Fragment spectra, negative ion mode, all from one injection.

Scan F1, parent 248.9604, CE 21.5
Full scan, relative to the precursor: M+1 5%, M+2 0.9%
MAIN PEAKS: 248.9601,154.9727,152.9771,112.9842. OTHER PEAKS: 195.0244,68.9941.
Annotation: Likely inorganic or metal-containing ion. (p = 0.80). Eluted at 34.2 min.

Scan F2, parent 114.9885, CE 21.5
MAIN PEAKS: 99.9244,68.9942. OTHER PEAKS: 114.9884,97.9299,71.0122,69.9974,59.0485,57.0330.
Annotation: Likely inorganic or metal-containing ion. This scan alone may not settle the call. (p = 0.78). Eluted at 34.2 min.

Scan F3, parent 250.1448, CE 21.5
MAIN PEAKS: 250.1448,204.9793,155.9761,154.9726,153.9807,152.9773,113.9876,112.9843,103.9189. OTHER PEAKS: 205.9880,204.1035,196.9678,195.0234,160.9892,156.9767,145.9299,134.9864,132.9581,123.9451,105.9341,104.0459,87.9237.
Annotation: Likely inorganic or metal-containing ion. (p = 0.80) The spectrum may be mixed. Eluted at 34.2 min.

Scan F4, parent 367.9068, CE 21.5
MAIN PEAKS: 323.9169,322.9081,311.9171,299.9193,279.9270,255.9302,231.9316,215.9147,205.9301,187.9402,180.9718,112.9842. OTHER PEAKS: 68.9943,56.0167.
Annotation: Likely inorganic or metal-containing ion. (p = 0.80). Eluted at 34.2 min.

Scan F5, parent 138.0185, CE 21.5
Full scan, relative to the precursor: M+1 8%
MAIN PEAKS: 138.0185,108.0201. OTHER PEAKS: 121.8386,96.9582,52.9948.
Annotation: Likely inorganic or metal-containing ion. This scan alone may not settle the call. (p = 0.78). Eluted at 34.2 min.

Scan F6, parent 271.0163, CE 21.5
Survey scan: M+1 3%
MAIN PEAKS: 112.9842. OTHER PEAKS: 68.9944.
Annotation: Likely inorganic or metal-containing ion. (p = 0.80). Eluted at 34.2 min.

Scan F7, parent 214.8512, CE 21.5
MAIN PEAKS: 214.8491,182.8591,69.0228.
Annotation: Likely inorganic or metal-containing ion. (p = 0.65) The spectrum may be mixed. Eluted at 34.2 min.

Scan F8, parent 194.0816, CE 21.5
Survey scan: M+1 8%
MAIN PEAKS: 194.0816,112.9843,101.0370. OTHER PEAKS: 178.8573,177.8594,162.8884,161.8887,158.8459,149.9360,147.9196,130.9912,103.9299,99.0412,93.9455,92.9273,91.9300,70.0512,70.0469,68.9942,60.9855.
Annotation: Likely inorganic or metal-containing ion. This scan alone may not settle the call. (p = 0.78). Eluted at 34.2 min.

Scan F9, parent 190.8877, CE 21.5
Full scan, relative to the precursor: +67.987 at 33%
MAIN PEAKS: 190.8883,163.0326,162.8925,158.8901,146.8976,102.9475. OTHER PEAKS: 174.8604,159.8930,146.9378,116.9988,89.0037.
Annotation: Likely inorganic or metal-containing ion. (p = 0.80). Eluted at 34.3 min.

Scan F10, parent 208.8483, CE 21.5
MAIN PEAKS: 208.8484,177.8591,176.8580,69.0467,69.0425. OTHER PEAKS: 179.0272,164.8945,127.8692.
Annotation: Likely inorganic or metal-containing ion. (p = 0.80). Eluted at 34.3 min.

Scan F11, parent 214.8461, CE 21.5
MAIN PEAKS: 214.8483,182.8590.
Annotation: Likely inorganic or metal-containing ion. This scan alone may not settle the call. (p = 0.78) The spectrum may be mixed. Eluted at 34.3 min.

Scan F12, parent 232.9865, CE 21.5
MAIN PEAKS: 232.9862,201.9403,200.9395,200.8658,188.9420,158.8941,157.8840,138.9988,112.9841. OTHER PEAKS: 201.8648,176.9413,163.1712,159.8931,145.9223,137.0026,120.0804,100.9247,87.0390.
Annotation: Likely inorganic or metal-containing ion. (p = 0.80) The spectrum may be mixed. Eluted at 34.3 min.

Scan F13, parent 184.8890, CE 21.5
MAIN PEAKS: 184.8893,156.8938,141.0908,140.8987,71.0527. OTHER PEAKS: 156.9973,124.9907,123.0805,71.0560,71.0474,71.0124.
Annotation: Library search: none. Formula: undetermined. Precursor loses CO to 156.8938, CO2 to 140.8987. The spectrum may be mixed. Eluted at 34.3 min.

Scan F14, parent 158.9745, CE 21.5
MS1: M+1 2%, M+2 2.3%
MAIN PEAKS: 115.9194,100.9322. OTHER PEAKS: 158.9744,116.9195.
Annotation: Likely inorganic or metal-containing ion. (p = 0.80). Eluted at 34.3 min.

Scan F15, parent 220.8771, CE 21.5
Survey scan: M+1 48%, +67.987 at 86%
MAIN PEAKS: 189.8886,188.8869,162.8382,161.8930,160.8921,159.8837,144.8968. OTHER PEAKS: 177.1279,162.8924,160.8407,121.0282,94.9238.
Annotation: Likely inorganic or metal-containing ion. (p = 0.80). Eluted at 34.3 min.

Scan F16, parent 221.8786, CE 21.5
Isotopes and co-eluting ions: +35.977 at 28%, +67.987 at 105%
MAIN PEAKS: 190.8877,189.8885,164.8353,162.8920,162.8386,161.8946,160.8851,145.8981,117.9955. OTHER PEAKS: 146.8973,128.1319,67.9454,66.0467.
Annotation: Likely inorganic or metal-containing ion. (p = 0.80). Eluted at 34.3 min.

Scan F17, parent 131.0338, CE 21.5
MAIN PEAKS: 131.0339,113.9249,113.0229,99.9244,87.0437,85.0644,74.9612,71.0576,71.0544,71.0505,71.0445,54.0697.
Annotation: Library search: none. Formula: undetermined. Precursor loses CO2 to 87.0437. The spectrum may be mixed. Eluted at 34.3 min.

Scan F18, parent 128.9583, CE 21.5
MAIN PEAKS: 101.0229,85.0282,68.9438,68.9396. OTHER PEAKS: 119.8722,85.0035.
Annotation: Likely inorganic or metal-containing ion. This scan alone may not settle the call. (p = 0.78) The spectrum may be mixed. Eluted at 34.3 min.

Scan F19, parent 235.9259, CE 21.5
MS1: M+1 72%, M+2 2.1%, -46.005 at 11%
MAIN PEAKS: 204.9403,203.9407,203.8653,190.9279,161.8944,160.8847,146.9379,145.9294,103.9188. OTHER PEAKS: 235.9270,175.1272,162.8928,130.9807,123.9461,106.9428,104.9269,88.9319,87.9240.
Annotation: Likely inorganic or metal-containing ion. (p = 0.80). Eluted at 34.3 min.

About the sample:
Organism or sample type: Solanum lycopersicum
Instrument: Thermo Q Exactive Plus Orbitrap
Treatment: control (no waterlogging)
Material: roots
Method: C30 reversed phase, negative mode
Strain: Moneymaker
Extract: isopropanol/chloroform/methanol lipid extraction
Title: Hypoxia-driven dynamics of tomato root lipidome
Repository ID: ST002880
